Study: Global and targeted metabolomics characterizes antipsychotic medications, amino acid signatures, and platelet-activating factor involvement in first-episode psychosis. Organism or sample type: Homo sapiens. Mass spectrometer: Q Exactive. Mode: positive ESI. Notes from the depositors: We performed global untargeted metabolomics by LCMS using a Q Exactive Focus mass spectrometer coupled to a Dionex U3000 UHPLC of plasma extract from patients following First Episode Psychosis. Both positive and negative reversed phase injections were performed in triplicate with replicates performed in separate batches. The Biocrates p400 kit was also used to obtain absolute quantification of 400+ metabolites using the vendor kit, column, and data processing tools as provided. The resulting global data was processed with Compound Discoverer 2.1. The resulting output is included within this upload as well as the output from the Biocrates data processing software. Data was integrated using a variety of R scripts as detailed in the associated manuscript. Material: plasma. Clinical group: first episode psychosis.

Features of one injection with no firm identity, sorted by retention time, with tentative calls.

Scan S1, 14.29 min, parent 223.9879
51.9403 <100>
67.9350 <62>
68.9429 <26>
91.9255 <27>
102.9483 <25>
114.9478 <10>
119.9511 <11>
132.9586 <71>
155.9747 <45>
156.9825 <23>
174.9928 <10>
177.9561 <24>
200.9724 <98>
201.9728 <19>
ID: Likely inorganic or metal-containing ion. (p = 0.80)

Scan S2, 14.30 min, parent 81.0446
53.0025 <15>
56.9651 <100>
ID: Ion formula probably C4H5N2+. Much of the strong signal is not assigned to this ion.

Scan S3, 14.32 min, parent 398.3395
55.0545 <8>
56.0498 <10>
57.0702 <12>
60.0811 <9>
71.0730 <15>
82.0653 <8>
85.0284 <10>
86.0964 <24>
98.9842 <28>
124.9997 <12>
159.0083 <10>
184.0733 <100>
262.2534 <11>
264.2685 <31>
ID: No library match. No confident formula. Small ions: 86.0964 C5H12N+, 85.0284 C4H5O2+, 82.0653 C5H8N+, 60.0811 C3H10N+, 57.0702 C4H9+, 56.0498 C3H6N+, 55.0545 C4H7+.

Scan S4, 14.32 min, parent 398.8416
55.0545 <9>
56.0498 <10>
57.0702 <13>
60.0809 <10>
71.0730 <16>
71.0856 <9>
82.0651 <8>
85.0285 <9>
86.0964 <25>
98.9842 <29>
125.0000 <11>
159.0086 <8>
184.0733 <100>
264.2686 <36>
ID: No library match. No confident formula. Small ions: 86.0964 C5H12N+, 85.0285 C4H5O2+, 82.0651 C5H8N+, 71.0856 C5H11+, 60.0809 C3H10N+, 57.0702 C4H9+, 56.0498 C3H6N+, 55.0545 C4H7+.

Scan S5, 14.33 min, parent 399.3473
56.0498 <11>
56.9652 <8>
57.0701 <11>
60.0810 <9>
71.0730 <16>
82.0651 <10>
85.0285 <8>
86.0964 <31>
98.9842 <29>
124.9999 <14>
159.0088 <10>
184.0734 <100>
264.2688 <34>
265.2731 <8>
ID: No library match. No confident formula. Small ions: 86.0964 C5H12N+, 85.0285 C4H5O2+, 82.0651 C5H8N+, 60.0810 C3H10N+, 57.0701 C4H9+, 56.0498 C3H6N+.

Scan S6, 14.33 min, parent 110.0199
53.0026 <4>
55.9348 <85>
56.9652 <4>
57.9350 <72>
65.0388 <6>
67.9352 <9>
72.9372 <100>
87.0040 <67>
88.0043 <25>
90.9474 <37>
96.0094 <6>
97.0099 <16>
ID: Likely inorganic or metal-containing ion. (p = 0.80)

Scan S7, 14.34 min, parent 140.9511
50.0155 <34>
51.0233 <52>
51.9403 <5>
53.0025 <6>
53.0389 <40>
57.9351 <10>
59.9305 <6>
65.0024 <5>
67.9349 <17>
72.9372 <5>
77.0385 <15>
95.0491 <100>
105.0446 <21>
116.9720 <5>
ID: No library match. No confident formula.

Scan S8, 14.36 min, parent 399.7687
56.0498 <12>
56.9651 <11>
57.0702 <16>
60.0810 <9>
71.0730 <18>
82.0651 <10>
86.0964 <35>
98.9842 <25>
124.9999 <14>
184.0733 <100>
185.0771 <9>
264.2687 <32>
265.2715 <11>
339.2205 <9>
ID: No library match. No confident formula. Small ions: 86.0964 C5H12N+, 82.0651 C5H8N+, 60.0810 C3H10N+, 57.0702 C4H9+, 56.0498 C3H6N+.
